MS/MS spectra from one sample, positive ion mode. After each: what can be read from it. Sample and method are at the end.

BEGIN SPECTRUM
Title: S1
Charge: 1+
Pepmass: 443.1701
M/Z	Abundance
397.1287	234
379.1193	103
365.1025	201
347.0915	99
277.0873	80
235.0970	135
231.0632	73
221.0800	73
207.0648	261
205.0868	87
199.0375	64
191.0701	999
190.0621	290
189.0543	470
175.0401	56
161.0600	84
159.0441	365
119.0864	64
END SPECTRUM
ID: Ion C24H27O8+, likely [M+H]+ of C24H26O8; structure open. (p = 0.79). Eluted at 5.8 min.
Peaks:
- 397.1287 = C22H21O7+ (C2H6O lost)
- 365.1025 = C21H17O6+ (C3H10O2 lost)
- 347.0915 = C21H15O5+ (C3H12O3 lost)
- 235.0970 = C13H15O4+
- 207.0648 = C11H11O4+
- 205.0868 = C12H13O3+
- 191.0701 = C11H11O3+
- 190.0621 = C11H10O3+•
- 189.0543 = C11H9O3+
- 175.0401 = C10H7O3+
- 161.0600 = C10H9O2+
- 159.0441 = C10H7O2+
- 119.0864 = C9H11+

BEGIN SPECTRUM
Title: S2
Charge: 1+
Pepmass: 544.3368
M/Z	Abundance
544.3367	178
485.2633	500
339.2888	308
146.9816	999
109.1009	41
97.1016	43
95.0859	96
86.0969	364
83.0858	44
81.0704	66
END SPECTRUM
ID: Probably LPC 18:1, C26H52NO7P, as [M+Na]+. (p = 0.89). Eluted at 5.8 min.
Peaks:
- 544.3367 = C26H52NNaO7P+ (precursor)
- 485.2633 = C23H43NaO7P+ (C3H9N lost)
- 339.2888 = C21H39O3+
- 146.9816 = C2H5NaO4P+
- 109.1009 = C8H13+
- 97.1016 = C7H13+
- 95.0859 = C7H11+
- 86.0969 = C5H12N+
- 83.0858 = C6H11+
- 81.0704 = C6H9+

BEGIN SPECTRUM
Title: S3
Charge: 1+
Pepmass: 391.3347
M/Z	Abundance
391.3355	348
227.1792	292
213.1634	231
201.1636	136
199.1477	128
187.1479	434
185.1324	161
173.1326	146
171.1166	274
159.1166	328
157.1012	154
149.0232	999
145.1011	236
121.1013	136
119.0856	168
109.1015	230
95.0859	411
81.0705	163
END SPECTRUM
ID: Best ion formula, uncertain: C29H43+. Possibly formed in the source. (p = 0.70). Eluted at 6.6 min.
Peaks:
- 391.3355 = C29H43+ (precursor)
- 227.1792 = C17H23+
- 213.1634 = C16H21+
- 201.1636 = C15H21+
- 199.1477 = C15H19+
- 187.1479 = C14H19+
- 185.1324 = C14H17+
- 173.1326 = C13H17+
- 171.1166 = C13H15+
- 159.1166 = C12H15+
- 157.1012 = C12H13+
- 145.1011 = C11H13+
- 121.1013 = C9H13+
- 119.0856 = C9H11+
- 109.1015 = C8H13+
- 95.0859 = C7H11+
- 81.0705 = C6H9+

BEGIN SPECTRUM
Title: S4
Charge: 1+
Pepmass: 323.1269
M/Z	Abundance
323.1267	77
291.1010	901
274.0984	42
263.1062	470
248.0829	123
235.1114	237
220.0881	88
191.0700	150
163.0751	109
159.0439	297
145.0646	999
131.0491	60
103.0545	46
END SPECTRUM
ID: Best ion formula, uncertain: C20H19O4+. (p = 0.70). Eluted at 5.9 min.
Peaks:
- 323.1267 = C20H19O4+ (precursor)
- 291.1010 = C19H15O3+ (CH4O lost)
- 263.1062 = C18H15O2+ (C2H4O2 lost)
- 248.0829 = C17H12O2+•
- 235.1114 = C17H15O+ (C3H4O3 lost)
- 191.0700 = C11H11O3+
- 163.0751 = C10H11O2+
- 159.0439 = C10H7O2+
- 145.0646 = C10H9O+
- 131.0491 = C9H7O+
- 103.0545 = C8H7+

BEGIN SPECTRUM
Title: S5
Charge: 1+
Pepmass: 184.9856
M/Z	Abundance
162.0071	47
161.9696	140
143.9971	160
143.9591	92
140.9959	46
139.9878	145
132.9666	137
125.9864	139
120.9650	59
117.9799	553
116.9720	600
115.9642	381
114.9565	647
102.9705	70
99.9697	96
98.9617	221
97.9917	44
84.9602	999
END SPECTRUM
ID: Reads as inorganic or metal-containing ion. (p = 0.80). Eluted at 6.1 min.

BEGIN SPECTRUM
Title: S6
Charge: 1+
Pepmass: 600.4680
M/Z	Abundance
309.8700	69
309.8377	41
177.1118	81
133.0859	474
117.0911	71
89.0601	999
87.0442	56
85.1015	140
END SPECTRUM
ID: Likely Polidocanol, CCCCCCCCCCCCOCCOCCOCCOCCOCCOCCOCCOCCOCCO or a close isomer (C30H62O10, [M+NH4]+). Likely class: Organooxygen compounds. (p = 0.86). Eluted at 7.1 min.
Peaks:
- 177.1118 = C8H17O4+
- 133.0859 = C6H13O3+
- 117.0911 = C6H13O2+
- 89.0601 = C4H9O2+
- 87.0442 = C4H7O2+
- 85.1015 = C6H13+
Ranked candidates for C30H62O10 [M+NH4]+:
- Polidocanol, CCCCCCCCCCCCOCCOCCOCCOCCOCCOCCOCCOCCOCCO, p=0.86
- not listed, p=0.14

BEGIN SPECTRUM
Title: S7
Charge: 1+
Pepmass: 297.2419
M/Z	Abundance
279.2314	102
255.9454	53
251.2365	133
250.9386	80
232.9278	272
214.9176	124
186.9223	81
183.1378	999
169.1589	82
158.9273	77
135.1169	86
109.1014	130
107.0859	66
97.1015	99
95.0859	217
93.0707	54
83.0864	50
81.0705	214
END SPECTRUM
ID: Best ion formula, uncertain: C18H33O3+. (p = 0.76). Eluted at 6.9 min.
Peaks:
- 279.2314 = C18H31O2+ (H2O lost)
- 251.2365 = C17H31O+ (CH2O2 lost)
- 183.1378 = C11H19O2+
- 169.1589 = C11H21O+
- 135.1169 = C10H15+
- 109.1014 = C8H13+
- 107.0859 = C8H11+
- 97.1015 = C7H13+
- 95.0859 = C7H11+
- 93.0707 = C7H9+
- 83.0864 = C6H11+
- 81.0705 = C6H9+

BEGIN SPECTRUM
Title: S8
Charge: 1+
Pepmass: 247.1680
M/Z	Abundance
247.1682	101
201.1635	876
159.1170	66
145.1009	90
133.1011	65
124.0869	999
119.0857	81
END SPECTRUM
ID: Best ion formula, uncertain: C16H23O2+. Another ion of the same compound would help confirm this. Eluted at 6.6 min.

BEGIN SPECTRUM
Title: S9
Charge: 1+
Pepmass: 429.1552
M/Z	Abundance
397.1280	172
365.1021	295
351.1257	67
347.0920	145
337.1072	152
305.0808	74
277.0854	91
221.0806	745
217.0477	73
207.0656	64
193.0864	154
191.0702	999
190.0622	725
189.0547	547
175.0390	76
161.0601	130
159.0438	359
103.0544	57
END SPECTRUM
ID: Ion C23H25O8+, likely [M+H]+ of C23H24O8; structure open. (p = 0.87). Eluted at 5.9 min.
Peaks:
- 397.1280 = C22H21O7+ (CH4O lost)
- 365.1021 = C21H17O6+ (C2H8O2 lost)
- 347.0920 = C21H15O5+ (C2H10O3 lost)
- 337.1072 = C20H17O5+ (C3H8O3 lost)
- 277.0854 = C18H13O3+
- 221.0806 = C12H13O4+
- 207.0656 = C11H11O4+
- 193.0864 = C11H13O3+
- 191.0702 = C11H11O3+
- 190.0622 = C11H10O3+•
- 189.0547 = C11H9O3+
- 175.0390 = C10H7O3+
- 161.0601 = C10H9O2+
- 159.0438 = C10H7O2+
- 103.0544 = C8H7+
Ranked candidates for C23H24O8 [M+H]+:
- COC(=O)C=Cc1ccc(OCOc2ccc(C=CC(=O)OC)cc2OC)c(OC)c1, p=0.18
- COC(=O)C=Cc1cc(OC)c2c(c1)C(C(=O)OC)C(c1ccc(OC)c(OC)c1)O2, p=0.07
- not listed, p=0.75

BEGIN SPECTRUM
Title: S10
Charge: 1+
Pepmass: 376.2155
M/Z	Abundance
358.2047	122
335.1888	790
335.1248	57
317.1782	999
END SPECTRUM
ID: Precursor loses H2O to 358.2047. Ranked ion formulas (unconfirmed): C18H34NO5S+ (68% of fragment height). Eluted at 6.2 min.

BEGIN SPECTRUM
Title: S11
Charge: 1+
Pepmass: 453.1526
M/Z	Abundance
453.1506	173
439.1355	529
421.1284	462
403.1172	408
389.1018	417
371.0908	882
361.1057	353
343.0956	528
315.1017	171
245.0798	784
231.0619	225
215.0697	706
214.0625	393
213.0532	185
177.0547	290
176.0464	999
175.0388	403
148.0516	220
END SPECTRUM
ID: Precursor loses CH4O to 421.1284. Eluted at 5.7 min.

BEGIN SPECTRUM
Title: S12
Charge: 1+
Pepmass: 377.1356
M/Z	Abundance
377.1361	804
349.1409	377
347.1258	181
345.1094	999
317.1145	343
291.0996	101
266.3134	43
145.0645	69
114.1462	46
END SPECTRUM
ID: Ion C21H22NaO5+, likely [M+Na]+ of C21H22O5; structure open. (p = 0.88). Eluted at 5.9 min.
Peaks:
- 377.1361 = C21H22NaO5+ (precursor)
- 349.1409 = C20H22NaO4+ (CO lost)
- 347.1258 = C20H20NaO4+ (CH2O lost)
- 345.1094 = C20H18NaO4+ (CH4O lost)
- 317.1145 = C19H18NaO3+ (C2H4O2 lost)
- 291.0996 = C17H16NaO3+ (C4H6O2 lost)
- 145.0645 = C10H9O+
Ranked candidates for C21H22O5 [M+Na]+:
- Futoquinol, C=CCC1=CC(OC)(C(C)=Cc2ccc3c(c2)OCO3)C(OC)=CC1=O, p=0.05
- COc1cc(C)c2c(c1)C(OC)C1=C(C=C2)C(=O)C(C(C)C)=C(O)C1=O, p=0.05
- COC(=O)C1=C(C(=O)OC)C2=C(C)C=CC(C(C)C)=CC2=C(C=O)C=C1, p=0.04
- not listed, p=0.86

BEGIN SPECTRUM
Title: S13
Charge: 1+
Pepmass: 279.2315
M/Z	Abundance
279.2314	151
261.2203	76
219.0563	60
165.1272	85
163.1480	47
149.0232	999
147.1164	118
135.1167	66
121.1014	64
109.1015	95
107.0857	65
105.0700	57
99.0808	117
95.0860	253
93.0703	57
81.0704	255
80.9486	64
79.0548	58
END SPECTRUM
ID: The ion is C18H31O2+. Eluted at 6.9 min.

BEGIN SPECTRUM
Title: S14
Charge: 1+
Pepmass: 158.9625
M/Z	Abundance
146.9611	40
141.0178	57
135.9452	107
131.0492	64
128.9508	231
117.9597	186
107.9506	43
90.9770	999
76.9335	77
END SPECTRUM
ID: Reads as inorganic or metal-containing ion. (p = 0.80). Eluted at 7.0 min.

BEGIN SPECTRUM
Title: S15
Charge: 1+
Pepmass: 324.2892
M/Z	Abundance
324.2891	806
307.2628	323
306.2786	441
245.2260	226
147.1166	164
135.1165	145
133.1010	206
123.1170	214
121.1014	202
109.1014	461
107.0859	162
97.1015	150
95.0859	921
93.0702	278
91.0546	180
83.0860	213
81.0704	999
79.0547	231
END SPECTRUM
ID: Ion C20H38NO2+, likely [M+H]+ of C20H37NO2; structure open. (p = 0.97). Eluted at 7.0 min.
Peaks:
- 324.2891 = C20H38NO2+ (precursor)
- 307.2628 = C20H35O2+ (NH3 lost)
- 306.2786 = C20H36NO+ (H2O lost)
- 245.2260 = C18H29+ (C2H9NO2 lost)
- 147.1166 = C11H15+
- 135.1165 = C10H15+
- 133.1010 = C10H13+
- 123.1170 = C9H15+
- 121.1014 = C9H13+
- 109.1014 = C8H13+
- 107.0859 = C8H11+
- 97.1015 = C7H13+
- 95.0859 = C7H11+
- 93.0702 = C7H9+
- 91.0546 = C7H7+
- 83.0860 = C6H11+
- 81.0704 = C6H9+
- 79.0547 = C6H7+

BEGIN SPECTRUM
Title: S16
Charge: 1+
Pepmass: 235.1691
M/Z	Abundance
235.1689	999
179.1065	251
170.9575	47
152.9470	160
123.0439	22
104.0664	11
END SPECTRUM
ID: [M+H]+ of C15H22O2; best candidate, uncertain: 3,5-Ditert-butyl-4-hydroxybenzaldehyde, CC(C)(C)c1cc(C=O)cc(C(C)(C)C)c1O. (p = 0.63). Eluted at 6.3 min.
Peaks:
- 235.1689 = C15H23O2+ (precursor)
- 179.1065 = C11H15O2+ (C4H8 lost)
- 123.0439 = C7H7O2+
Ranked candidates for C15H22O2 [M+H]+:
- 3,5-Ditert-butyl-4-hydroxybenzaldehyde, CC(C)(C)c1cc(C=O)cc(C(C)(C)C)c1O, p=0.63
- 3,5-Di-tert-butylsalicylaldehyde, CC(C)(C)c1cc(C=O)c(O)c(C(C)(C)C)c1, p=0.16
- not listed, p=0.21

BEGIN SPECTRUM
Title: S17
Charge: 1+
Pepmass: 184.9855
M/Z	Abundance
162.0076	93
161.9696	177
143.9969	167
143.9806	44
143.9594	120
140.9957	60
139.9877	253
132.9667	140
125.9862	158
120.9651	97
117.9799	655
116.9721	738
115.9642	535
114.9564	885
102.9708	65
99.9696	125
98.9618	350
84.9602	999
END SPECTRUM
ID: Reads as inorganic or metal-containing ion. (p = 0.80). Eluted at 6.8 min.

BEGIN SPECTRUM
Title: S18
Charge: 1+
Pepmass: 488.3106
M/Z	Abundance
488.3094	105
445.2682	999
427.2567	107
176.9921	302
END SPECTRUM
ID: Probably LPE O-18:1, C23H48NO6P, as [M+Na]+. (p = 0.72). Eluted at 6.9 min.
Peaks:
- 488.3094 = C23H48NNaO6P+ (precursor)
- 445.2682 = C21H43NaO6P+ (C2H5N lost)
- 176.9921 = C3H7NaO5P+

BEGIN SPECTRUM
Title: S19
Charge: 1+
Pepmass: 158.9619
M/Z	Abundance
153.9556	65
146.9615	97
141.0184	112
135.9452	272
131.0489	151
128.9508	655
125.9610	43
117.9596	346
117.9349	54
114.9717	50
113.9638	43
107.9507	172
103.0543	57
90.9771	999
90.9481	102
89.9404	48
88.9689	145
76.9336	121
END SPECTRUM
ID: Reads as inorganic or metal-containing ion. (p = 0.80). Eluted at 6.0 min.

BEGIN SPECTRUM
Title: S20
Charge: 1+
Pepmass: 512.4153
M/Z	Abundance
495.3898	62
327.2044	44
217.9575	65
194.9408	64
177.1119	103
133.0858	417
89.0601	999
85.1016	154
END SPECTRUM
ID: Tentatively Dodecylheptaglycol, CCCCCCCCCCCCOCCOCCOCCOCCOCCOCCOCCO or a related isomer (C26H54O8, [M+NH4]+). Likely class: Organooxygen compounds. (p = 0.69). Eluted at 7.2 min.
Peaks:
- 495.3898 = C26H55O8+ (NH3 lost)
- 177.1119 = C8H17O4+
- 133.0858 = C6H13O3+
- 89.0601 = C4H9O2+
- 85.1016 = C6H13+
Ranked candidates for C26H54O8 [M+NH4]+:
- Dodecylheptaglycol, CCCCCCCCCCCCOCCOCCOCCOCCOCCOCCOCCO, p=0.69
- not listed, p=0.31

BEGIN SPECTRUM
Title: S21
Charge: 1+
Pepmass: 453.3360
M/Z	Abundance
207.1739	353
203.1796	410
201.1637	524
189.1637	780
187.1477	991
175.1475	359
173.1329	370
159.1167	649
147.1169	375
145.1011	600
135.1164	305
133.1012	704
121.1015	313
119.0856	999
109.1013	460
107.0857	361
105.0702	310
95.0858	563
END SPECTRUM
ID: Tentatively C=C(C)C1CCC2(C(=O)O)CCC3(C)C(CCC4C5(C)CCC(=O)C(C)(C)C5C(O)CC43C)C12 or a related isomer (C30H46O4, [M+H-H2O]+). Likely class: Prenol lipids. (p = 0.55). Eluted at 6.3 min.
Peaks:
- 207.1739 = C14H23O+
- 203.1796 = C15H23+
- 201.1637 = C15H21+
- 189.1637 = C14H21+
- 187.1477 = C14H19+
- 175.1475 = C13H19+
- 173.1329 = C13H17+
- 159.1167 = C12H15+
- 147.1169 = C11H15+
- 145.1011 = C11H13+
- 135.1164 = C10H15+
- 133.1012 = C10H13+
- 121.1015 = C9H13+
- 119.0856 = C9H11+
- 109.1013 = C8H13+
- 107.0857 = C8H11+
- 105.0702 = C8H9+
- 95.0858 = C7H11+
Ranked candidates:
- C=C(C)C1CCC2(C(=O)O)CCC3(C)C(CCC4C5(C)CCC(=O)C(C)(C)C5C(O)CC43C)C12 as [M+H-H2O]+, p=0.21
- CC(C)C1C2CC3(CCC4(C)C(=CCC5C6(C)CCC(=O)C(C)(C)C6CCC54C)C13)C(=O)O2 as [M+H]+, p=0.04
- not listed, p=0.75

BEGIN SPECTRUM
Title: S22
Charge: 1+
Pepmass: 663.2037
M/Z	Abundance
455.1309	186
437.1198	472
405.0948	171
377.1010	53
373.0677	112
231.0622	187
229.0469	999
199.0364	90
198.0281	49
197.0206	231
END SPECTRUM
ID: Ion C33H36NaO13+, likely [M+Na]+ of C33H36O13; structure open. (p = 0.75). Eluted at 5.8 min.
Peaks:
- 455.1309 = C22H24NaO9+
- 405.0948 = C21H18NaO7+
- 377.1010 = C20H18NaO6+
- 373.0677 = C20H14NaO6+
- 231.0622 = C11H12NaO4+
- 229.0469 = C11H10NaO4+
- 199.0364 = C10H8NaO3+
- 197.0206 = C10H6NaO3+

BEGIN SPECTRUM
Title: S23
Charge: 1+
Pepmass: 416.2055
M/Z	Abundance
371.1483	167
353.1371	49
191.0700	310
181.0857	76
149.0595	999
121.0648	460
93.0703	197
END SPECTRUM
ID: Best ion formula, uncertain: C23H30NO6+. (p = 0.51). Eluted at 5.6 min.
Peaks:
- 371.1483 = C21H23O6+ (C2H7N lost)
- 191.0700 = C11H11O3+
- 181.0857 = C10H13O3+
- 149.0595 = C9H9O2+
- 121.0648 = C8H9O+
- 93.0703 = C7H9+

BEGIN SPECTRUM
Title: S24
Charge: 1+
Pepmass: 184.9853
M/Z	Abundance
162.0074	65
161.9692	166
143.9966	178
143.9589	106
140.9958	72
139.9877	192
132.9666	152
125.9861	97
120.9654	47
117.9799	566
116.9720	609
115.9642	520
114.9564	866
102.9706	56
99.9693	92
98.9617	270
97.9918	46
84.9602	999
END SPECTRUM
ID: Reads as inorganic or metal-containing ion. (p = 0.80). Eluted at 6.4 min.

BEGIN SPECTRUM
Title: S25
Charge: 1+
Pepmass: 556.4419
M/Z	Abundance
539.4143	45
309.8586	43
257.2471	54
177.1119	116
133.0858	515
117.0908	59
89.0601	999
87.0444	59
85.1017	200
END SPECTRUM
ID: Tentatively Octaethylene glycol monododecyl ether, CCCCCCCCCCCCOCCOCCOCCOCCOCCOCCOCCOCCO or a related isomer (C28H58O9, [M+NH4]+). Likely class: Organooxygen compounds. (p = 0.57). Eluted at 7.2 min.
Peaks:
- 257.2471 = C16H33O2+
- 177.1119 = C8H17O4+
- 133.0858 = C6H13O3+
- 117.0908 = C6H13O2+
- 89.0601 = C4H9O2+
- 87.0444 = C4H7O2+
- 85.1017 = C6H13+
Ranked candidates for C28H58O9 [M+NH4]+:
- Octaethylene glycol monododecyl ether, CCCCCCCCCCCCOCCOCCOCCOCCOCCOCCOCCOCCO, p=0.57
- not listed, p=0.43

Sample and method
Species: Stachytarpheta cayennensis
Acquired on: Q Exactive
Preparation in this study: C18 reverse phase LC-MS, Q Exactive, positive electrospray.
Material: plant
Extract: methanol-water (4:1)
Latitude and longitude as deposited: 21.59 N, 157.96 W
Method: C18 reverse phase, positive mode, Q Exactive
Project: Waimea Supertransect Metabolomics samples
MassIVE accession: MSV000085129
